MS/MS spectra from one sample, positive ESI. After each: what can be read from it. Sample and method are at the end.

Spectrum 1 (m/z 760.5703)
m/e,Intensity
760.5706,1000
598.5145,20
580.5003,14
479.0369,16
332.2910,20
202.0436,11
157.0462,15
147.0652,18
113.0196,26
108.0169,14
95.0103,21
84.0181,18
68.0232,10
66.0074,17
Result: Neutral losses: C6H10O5 to 598.5145. Formula: undetermined. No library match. Retention time: 620 s.

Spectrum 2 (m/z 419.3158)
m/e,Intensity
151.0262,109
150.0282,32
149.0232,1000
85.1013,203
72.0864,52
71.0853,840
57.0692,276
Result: Candidate ion formulas, none certain: C26H43O4+ 0.86. If right, neutral C26H42O4, [M+H]+. Assuming C26H43O4+: assigned ions: 149.0232 C8H5O3+, 85.1013 C6H13+, 71.0853 C5H11+, 57.0692 C4H9+. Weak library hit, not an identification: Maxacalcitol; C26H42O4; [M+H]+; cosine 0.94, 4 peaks. Retention time: 621 s.

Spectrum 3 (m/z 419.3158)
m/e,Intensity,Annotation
404.3354,63,
376.2557,20,
252.0821,53,
153.0525,101,
150.0485,13,
150.0240,231,
149.0215,615,
85.1008,406,C6H13+
71.0852,1000,C5H11+
57.0691,323,C4H9+
Result: Likely formula C26H42O4 ([M+H]+, ion C26H43O4+). Likely class: Benzene and substituted derivatives. A better scan would help confirm this. Retention time: 622 s.
Possible structures for C26H42O4 [M+H]+ (probability): Diisononyl phthalate, CC(C)CCCCCCOC(=O)c1ccccc1C(=O)OCCCCCCC(C)C (10%); Octyl decyl phthalate, CCCCCCCCCCOC(=O)c1ccccc1C(=O)OCCCCCCCC (6%); Bis(3,5,5-trimethylhexyl) phthalate, CC(CCOC(=O)c1ccccc1C(=O)OCCC(C)CC(C)(C)C)CC(C)(C)C (4%); Dinonyl phthalate, CCCCCCCCCOC(=O)c1ccccc1C(=O)OCCCCCCCCC (3%); something else (77%)

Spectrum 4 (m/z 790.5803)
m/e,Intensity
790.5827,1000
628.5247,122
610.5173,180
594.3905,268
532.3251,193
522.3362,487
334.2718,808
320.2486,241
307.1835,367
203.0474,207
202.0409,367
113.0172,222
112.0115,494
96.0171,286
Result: Ion formula probably C44H81NNaO9+. A better scan would help confirm this. Retention time: 623 s.

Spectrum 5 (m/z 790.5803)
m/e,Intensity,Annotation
790.5797,1000,C44H81NNaO9+ precursor
758.5512,14,C43H77NNaO8+ (loss of CH4O)
732.4985,19,C40H71NNaO9+ (loss of C4H10)
671.4743,50,
628.5336,12,
536.3595,11,C30H50NO7+
527.2113,45,
522.3317,21,
493.3852,52,C28H54NaO5+
246.0949,62,C8H17NNaO6+
172.1231,25,
135.0813,24,C9H11O+
111.0909,91,
60.0558,57,
Result: Ion formula probably C44H81NNaO9+. A better scan would help confirm this. Retention time: 623 s.

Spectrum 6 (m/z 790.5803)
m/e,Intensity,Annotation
790.5806,1000,C44H81NNaO9+ precursor
523.3412,333,
508.3257,340,
449.2681,297,
404.3150,301,
335.2760,626,
334.2713,924,C19H37NNaO2+
185.0401,592,
109.0995,546,
95.0333,393,C2H7O4+
84.0182,857,
81.0685,241,
57.0696,804,C4H9+
53.0000,325,CH2NaO+
Result: A weak lead: HexCer 38:3;O3, C44H81NO9, [M+Na]+. A better scan would help confirm this. Retention time: 624 s.

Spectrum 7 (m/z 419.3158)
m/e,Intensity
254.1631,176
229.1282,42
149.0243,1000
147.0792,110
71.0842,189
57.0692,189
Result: Composition C26H43O4+; not identified further. A better scan would help confirm this. Retention time: 624 s.

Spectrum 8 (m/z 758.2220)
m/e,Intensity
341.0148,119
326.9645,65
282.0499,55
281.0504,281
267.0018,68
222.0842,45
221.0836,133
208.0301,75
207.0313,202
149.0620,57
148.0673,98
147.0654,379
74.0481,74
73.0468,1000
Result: Likely siloxane background ion. Retention time: 624 s.

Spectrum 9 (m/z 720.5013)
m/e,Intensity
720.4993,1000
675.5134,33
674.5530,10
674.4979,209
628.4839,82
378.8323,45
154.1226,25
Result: Neutral losses: CH2O2 to 674.4979. Low-mass fragments fit 154.1226 C9H16NO+. Formula: undetermined. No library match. Retention time: 625 s.

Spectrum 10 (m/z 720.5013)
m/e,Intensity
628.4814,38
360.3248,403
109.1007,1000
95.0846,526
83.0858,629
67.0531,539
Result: Low-mass fragments fit 109.1007 C8H13+, 95.0846 C7H11+, 83.0858 C6H11+. Formula: undetermined. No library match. Retention time: 625 s.

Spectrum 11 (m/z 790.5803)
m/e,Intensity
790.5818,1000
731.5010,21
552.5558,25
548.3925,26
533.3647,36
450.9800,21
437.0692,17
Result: Ion formula probably C44H81NNaO9+. A better scan would help confirm this. Retention time: 625 s.

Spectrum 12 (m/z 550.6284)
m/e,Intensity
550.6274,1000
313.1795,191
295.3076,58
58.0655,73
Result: Ion formula probably C38H80N+. Retention time: 626 s.

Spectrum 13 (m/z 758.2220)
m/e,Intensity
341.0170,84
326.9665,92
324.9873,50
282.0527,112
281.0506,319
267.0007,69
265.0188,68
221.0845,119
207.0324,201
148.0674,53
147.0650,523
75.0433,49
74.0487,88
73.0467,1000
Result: Likely siloxane background ion. Retention time: 627 s.

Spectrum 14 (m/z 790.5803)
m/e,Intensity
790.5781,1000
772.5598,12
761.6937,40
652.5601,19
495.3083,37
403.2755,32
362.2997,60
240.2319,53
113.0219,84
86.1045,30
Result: Ion formula probably C44H81NNaO9+. A better scan would help confirm this. Retention time: 629 s.

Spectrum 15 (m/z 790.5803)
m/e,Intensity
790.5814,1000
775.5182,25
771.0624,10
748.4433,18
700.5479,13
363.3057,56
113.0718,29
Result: Ion formula probably C44H81NNaO9+. A better scan would help confirm this. Retention time: 630 s.

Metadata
Source: Tunicata
MS platform: 6545 Q-TOF LC/MS
Preparation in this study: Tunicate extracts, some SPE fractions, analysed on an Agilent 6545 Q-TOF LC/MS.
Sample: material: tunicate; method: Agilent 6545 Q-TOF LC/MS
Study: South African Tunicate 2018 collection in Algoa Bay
